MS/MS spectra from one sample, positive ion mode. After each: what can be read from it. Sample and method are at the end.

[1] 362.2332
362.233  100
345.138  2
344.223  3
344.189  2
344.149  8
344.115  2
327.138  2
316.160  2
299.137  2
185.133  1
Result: Ion formula probably C21H32NO4+. tR 263 s.

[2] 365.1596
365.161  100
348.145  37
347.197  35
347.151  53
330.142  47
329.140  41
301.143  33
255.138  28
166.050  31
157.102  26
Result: C19H25O7+; most likely C19H24O7 as [M+H]+. No structure assigned. tR 263 s.
Fragment ions: 157.102 C12H13+ | 255.138 C17H19O2+ | 301.143 C18H21O4+ loss of CH2O2 + H2O | 329.140 C19H21O5+ loss of 2 H2O | 365.161 precursor
Possible structures for C19H24O7 [M+H]+ (probability): 6alpha-hydroxyeurycomalactone, CC1=CC(=O)C(O)C2(C)C1C(O)C(=O)C1(C)C3C(=O)OC(C3C)C(O)C12 (29%) | CC1C2OC(=O)C1C1(C)C(=O)C=C3C4(C)OC4C(O)C(O)C3(C)C1C2O (9%) | something else (62%)

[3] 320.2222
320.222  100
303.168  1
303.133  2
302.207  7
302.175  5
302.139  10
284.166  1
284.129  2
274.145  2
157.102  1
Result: Ion formula probably C19H30NO3+. tR 266 s.

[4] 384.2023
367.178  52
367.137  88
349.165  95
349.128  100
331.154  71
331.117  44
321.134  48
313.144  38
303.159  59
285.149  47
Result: C19H30NO7+; most likely C19H26O7 as [M+NH4]+. No structure assigned. tR 268 s.
Fragment ions: 285.149 C18H21O3+ loss of CH9NO4 | 303.159 C18H23O4+ loss of CH7NO3 | 313.144 C19H21O4+ loss of H9NO3 | 321.134 C17H21O6+ loss of C2H9NO | 331.154 C19H23O5+ loss of 2 H2O + NH3 | 349.165 C19H25O6+ loss of H2O + NH3

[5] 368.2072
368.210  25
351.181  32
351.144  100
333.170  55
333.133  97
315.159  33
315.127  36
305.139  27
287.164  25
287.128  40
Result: C19H30NO6+; most likely C19H26O6 as [M+NH4]+. No structure assigned. tR 269 s.
Fragment ions: 287.128 C17H19O4+ loss of C2H11NO2 | 287.164 C18H23O3+ loss of CH7NO3 | 305.139 C17H21O5+ loss of C2H9NO | 315.159 C19H23O4+ loss of 2 H2O + NH3 | 333.170 C19H25O5+ loss of H2O + NH3 | 351.181 C19H27O6+ loss of NH3 | 368.210 precursor

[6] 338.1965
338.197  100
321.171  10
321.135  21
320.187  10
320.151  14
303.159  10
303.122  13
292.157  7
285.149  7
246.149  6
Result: The ion is C18H28NO5+. tR 272 s.

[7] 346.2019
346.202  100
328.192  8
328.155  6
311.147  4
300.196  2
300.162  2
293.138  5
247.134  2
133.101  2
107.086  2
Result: Ion formula probably C20H28NO4+. tR 275 s.

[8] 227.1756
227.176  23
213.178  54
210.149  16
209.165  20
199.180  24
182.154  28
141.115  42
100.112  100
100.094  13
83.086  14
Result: [M+H]+ of C12H22N2O2; best candidate, uncertain: 1,8-diazacyclotetradecane-2,7-dione, O=C1CCCCC(=O)NCCCCCCN1. tR 279 s.
Fragment ions: 83.086 C6H11+ | 100.112 C6H14N+ | 182.154 C11H20NO+ loss of CH3NO | 199.180 C11H23N2O+ loss of CO | 209.165 C12H21N2O+ loss of H2O | 210.149 C12H20NO2+ loss of NH3 | 227.176 precursor
Possible structures for C12H22N2O2 [M+H]+ (probability): 1,8-diazacyclotetradecane-2,7-dione, O=C1CCCCC(=O)NCCCCCCN1 (56%) | something else (44%)

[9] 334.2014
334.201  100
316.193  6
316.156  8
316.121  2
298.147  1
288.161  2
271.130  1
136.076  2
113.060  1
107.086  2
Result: Ion formula probably C19H28NO4+. tR 279 s.

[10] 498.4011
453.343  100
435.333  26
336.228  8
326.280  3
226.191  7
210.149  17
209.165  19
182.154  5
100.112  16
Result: Ion formula probably C25H56NO8+. This spectrum alone may not be enough to confirm it. tR 281 s.
Fragment ions: 182.154 C11H20NO+ | 210.149 C12H20NO2+ | 435.333 C23H47O7+ loss of C2H9NO | 453.343 C23H49O8+ loss of C2H7N
Possible structures for C25H52O8 [M+NH4]+ (probability): CCCCCCCCCCCOCCOCCOCCOCCOCCOCCOCCO (35%) | something else (65%)

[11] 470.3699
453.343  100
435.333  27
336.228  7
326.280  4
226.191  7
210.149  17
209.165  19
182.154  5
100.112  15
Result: [M+NH4]+ of C24H44N4O4; best candidate, uncertain: O=C1CCCCC(=O)NCCCCCCNC(=O)CCCCC(=O)NCCCCCCN1. tR 281 s.
Fragment ions: 100.112 C6H14N+ | 182.154 C11H20NO+ | 209.165 C12H21N2O+ | 210.149 C12H20NO2+ | 226.191 C12H24N3O+ | 435.333 C24H43N4O3+ loss of H2O + NH3 | 453.343 C24H45N4O4+ loss of NH3
Possible structures for C24H44N4O4 [M+NH4]+ (probability): O=C1CCCCC(=O)NCCCCCCNC(=O)CCCCC(=O)NCCCCCCN1 (68%) | something else (32%)

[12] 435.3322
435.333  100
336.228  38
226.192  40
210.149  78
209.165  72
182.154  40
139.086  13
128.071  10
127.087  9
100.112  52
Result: C24H43N4O3+; most likely C24H42N4O3 as [M+H]+. No structure assigned. tR 281 s.
Fragment ions: 100.112 C6H14N+ | 127.087 C6H11N2O+ | 128.071 C6H10NO2+ | 139.086 C7H11N2O+ | 182.154 C11H20NO+ | 209.165 C12H21N2O+ | 210.149 C12H20NO2+ | 226.192 C12H24N3O+ | 336.228 C18H30N3O3+ loss of C6H13N | 435.333 precursor

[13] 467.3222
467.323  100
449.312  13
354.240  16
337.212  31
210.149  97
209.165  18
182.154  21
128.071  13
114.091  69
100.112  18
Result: C24H43N4O5+; most likely C24H42N4O5 as [M+H]+. No structure assigned. tR 282 s.
Fragment ions: 100.112 C6H14N+ | 114.091 C6H12NO+ | 128.071 C6H10NO2+ | 182.154 C11H20NO+ | 209.165 C12H21N2O+ | 210.149 C12H20NO2+ | 337.212 C18H29N2O4+ | 354.240 C18H32N3O4+ | 449.312 C24H41N4O4+ loss of H2O | 467.323 precursor

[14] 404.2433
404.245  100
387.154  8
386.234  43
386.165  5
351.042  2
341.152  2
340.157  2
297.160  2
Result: C23H34NO5+; most likely C23H33NO5 as [M+H]+. No structure assigned. tR 286 s.
Fragment ions: 386.234 C23H32NO4+ loss of H2O | 404.245 precursor

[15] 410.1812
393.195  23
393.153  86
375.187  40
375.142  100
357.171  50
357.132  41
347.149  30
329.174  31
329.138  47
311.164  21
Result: The ion is C20H28NO8+. tR 287 s.
Fragment ions: 329.138 C19H21O5+ loss of CH7NO3 | 347.149 C19H23O6+ loss of CH5NO2 | 357.132 C20H21O6+ loss of 2 H2O + NH3 | 393.153 C20H25O8+ loss of NH3

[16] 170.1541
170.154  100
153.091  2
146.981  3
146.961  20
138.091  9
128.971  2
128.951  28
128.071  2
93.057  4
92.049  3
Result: The ion is C10H20NO+. A better scan would help confirm this. tR 289 s.

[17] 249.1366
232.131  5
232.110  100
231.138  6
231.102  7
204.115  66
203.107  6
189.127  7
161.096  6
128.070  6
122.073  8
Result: C11H22ClN2O2+; most likely C11H21ClN2O2 as [M+H]+. No structure assigned. tR 289 s.
Fragment ions: 122.073 C5H13ClN+ | 128.070 C6H10NO2+ | 204.115 C10H19ClNO+ loss of CH3NO | 232.110 C11H19ClNO2+ loss of NH3
Possible structures for C11H21ClN2O2 [M+H]+ (probability): NC(=O)CCCCC(=O)NCCCCCCl (in silico) (17%) | something else (83%)

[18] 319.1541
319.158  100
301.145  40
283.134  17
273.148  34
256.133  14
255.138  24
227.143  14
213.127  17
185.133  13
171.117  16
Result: Precursor loses CH2O2 to 273.148, CH2O2 + H2O to 255.138. Fragments with one fitting formula: 171.117 C13H15+. No confident formula. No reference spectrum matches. tR 292 s.

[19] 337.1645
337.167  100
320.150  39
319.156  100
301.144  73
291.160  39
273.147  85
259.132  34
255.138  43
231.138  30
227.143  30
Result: C18H25O6+; most likely C18H24O6 as [M+H]+. No structure assigned. tR 293 s.
Fragment ions: 227.143 C16H19O+ | 231.138 C15H19O2+ | 255.138 C17H19O2+ loss of CH6O4 | 259.132 C16H19O3+ loss of C2H6O3 | 273.147 C17H21O3+ loss of CH2O2 + H2O | 291.160 C17H23O4+ loss of CH2O2 | 301.144 C18H21O4+ loss of 2 H2O | 337.167 precursor

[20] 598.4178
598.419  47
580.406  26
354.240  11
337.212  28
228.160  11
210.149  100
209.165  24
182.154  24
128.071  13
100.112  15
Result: C30H56N5O7+; most likely C30H55N5O7 as [M+H]+. No structure assigned. tR 294 s.
Fragment ions: 100.112 C6H14N+ | 128.071 C6H10NO2+ | 182.154 C11H20NO+ | 209.165 C12H21N2O+ | 210.149 C12H20NO2+ | 228.160 C12H22NO3+ | 337.212 C18H29N2O4+ | 354.240 C18H32N3O4+ | 580.406 C30H54N5O6+ loss of H2O | 598.419 precursor

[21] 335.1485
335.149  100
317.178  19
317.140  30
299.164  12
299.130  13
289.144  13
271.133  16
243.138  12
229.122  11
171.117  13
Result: C18H23O6+; most likely C18H22O6 as [M+H]+. No structure assigned. tR 296 s.
Fragment ions: 171.117 C13H15+ | 229.122 C15H17O2+ | 243.138 C16H19O2+ loss of C2H4O4 | 271.133 C17H19O3+ loss of CH2O2 + H2O | 289.144 C17H21O4+ loss of CH2O2 | 317.140 C18H21O5+ loss of H2O | 335.149 precursor

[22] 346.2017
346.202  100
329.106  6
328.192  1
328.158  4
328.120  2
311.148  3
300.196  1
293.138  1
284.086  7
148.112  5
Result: Precursor loses H2O to 328.192, CH2O2 to 300.196. Fragments with one fitting formula: 148.112 C10H14N+. No confident formula. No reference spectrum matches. tR 297 s.

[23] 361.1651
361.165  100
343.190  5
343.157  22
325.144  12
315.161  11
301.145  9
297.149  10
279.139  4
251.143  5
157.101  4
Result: C20H25O6+; most likely C20H24O6 as [M+H]+. No structure assigned. tR 298 s.
Fragment ions: 157.101 C12H13+ | 251.143 C18H19O+ | 279.139 C19H19O2+ loss of CH6O4 | 297.149 C19H21O3+ loss of CH2O2 + H2O | 315.161 C19H23O4+ loss of CH2O2 | 325.144 C20H21O4+ loss of 2 H2O | 361.165 precursor

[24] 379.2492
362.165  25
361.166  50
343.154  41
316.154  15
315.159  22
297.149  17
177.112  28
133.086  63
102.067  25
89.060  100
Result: Ion formula probably C22H35O5+. A better scan would help confirm this. tR 300 s.

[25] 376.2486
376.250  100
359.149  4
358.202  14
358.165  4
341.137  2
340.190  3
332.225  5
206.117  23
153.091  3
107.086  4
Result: Ion formula probably C22H34NO4+. tR 301 s.

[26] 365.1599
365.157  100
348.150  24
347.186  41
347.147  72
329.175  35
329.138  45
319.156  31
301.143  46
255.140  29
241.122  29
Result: Precursor loses 2 H2O to 329.138, CH2O2 + H2O to 301.143. Candidate ion formulas, none certain: C19H25O7+ 0.85. The first would be C19H24O7 as [M+H]+. Under C19H25O7+: main product ions: 347.147 C19H23O6+, 329.138 C19H21O5+, 301.143 C18H21O4+, 241.122 C16H17O2+. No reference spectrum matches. tR 303 s.

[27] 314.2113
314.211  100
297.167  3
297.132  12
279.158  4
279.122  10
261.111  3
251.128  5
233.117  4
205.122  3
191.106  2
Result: No confident formula. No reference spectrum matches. tR 306 s.

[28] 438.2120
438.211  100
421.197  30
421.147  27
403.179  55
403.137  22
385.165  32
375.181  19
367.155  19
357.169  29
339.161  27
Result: The ion is C22H32NO8+. tR 308 s.
Fragment ions: 339.161 C21H23O4+ loss of CH9NO4 | 357.169 C21H25O5+ loss of CH7NO3 | 367.155 C22H23O5+ loss of H9NO3 | 375.181 C21H27O6+ loss of CH5NO2 | 385.165 C22H25O6+ loss of 2 H2O + NH3 | 438.211 precursor

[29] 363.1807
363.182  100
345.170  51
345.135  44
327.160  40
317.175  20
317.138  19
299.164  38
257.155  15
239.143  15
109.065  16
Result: C20H27O6+; most likely C20H26O6 as [M+H]+. No structure assigned. tR 309 s.
Fragment ions: 109.065 C7H9O+ | 239.143 C17H19O+ | 257.155 C17H21O2+ | 299.164 C19H23O3+ loss of CH2O2 + H2O | 317.138 C18H21O5+ loss of C2H6O | 317.175 C19H25O4+ loss of CH2O2 | 327.160 C20H23O4+ loss of 2 H2O | 345.170 C20H25O5+ loss of H2O | 363.182 precursor

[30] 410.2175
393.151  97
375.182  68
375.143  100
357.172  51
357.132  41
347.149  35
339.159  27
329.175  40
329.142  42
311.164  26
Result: C21H32NO7+; most likely C21H28O7 as [M+NH4]+. No structure assigned. tR 310 s.

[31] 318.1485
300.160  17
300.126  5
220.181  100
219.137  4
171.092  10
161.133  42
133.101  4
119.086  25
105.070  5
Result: Candidate ion formulas, none certain: C13H24N3O4S+ 0.52. The first would be C13H23N3O4S as [M+H]+. Under C13H24N3O4S+: fragment formulas: 220.181 C13H22N3+, 171.092 C11H11N2+, 161.133 C12H17+, 119.086 C9H11+, 105.070 C8H9+. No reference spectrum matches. tR 316 s.

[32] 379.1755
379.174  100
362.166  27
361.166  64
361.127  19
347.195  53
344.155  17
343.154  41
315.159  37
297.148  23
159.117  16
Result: C20H27O7+; most likely C20H26O7 as [M+H]+. No structure assigned. tR 319 s.
Fragment ions: 159.117 C12H15+ | 297.148 C19H21O3+ loss of CH6O4 | 315.159 C19H23O4+ loss of CH2O2 + H2O | 343.154 C20H23O5+ loss of 2 H2O | 361.166 C20H25O6+ loss of H2O | 379.174 precursor
Possible structures for C20H26O7 [M+H]+ (probability): Chaparrinone, CC1=CC(=O)C(O)C2(C)C1CC1OC(=O)CC3C(C)C(O)C4(O)OCC13C42 (19%) | something else (81%)

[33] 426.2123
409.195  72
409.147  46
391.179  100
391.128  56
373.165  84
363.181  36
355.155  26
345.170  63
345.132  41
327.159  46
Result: Ion formula probably C21H32NO8+. This ion alone may not settle the call. tR 319 s.
Fragment ions: 327.159 C20H23O4+ loss of CH9NO4 | 345.132 C19H21O6+ loss of C2H11NO2 | 345.170 C20H25O5+ loss of CH7NO3 | 355.155 C21H23O5+ loss of H9NO3 | 363.181 C20H27O6+ loss of CH5NO2 | 373.165 C21H25O6+ loss of 2 H2O + NH3

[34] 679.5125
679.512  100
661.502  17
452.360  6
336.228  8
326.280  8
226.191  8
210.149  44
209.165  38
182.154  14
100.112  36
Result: Tentatively O=C1CCCCC(=O)NCCCCCCNC(=O)CCCCC(=O)NCCCCCCNC(=O)CCCCC(=O)NCCCCCCN1 or a related isomer (C36H66N6O6, [M+H]+). tR 325 s.
Fragment ions: 100.112 C6H14N+ | 182.154 C11H20NO+ | 209.165 C12H21N2O+ | 210.149 C12H20NO2+ | 226.191 C12H24N3O+ | 326.280 C18H36N3O2+ | 336.228 C18H30N3O3+ | 452.360 C24H46N5O3+ | 661.502 C36H65N6O5+ loss of H2O | 679.512 precursor
Possible structures for C36H66N6O6 [M+H]+ (probability): O=C1CCCCC(=O)NCCCCCCNC(=O)CCCCC(=O)NCCCCCCNC(=O)CCCCC(=O)NCCCCCCN1 (35%) | something else (65%)

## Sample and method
Source given for the study: environmental samples
MS platform: Q Exactive
Study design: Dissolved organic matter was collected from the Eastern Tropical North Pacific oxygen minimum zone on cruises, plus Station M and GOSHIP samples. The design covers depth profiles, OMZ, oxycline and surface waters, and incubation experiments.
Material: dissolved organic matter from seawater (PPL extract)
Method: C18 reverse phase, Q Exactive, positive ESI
Extract: solid phase extraction (PPL), methanol
Dataset: Lab ETNP 2017 and 2018
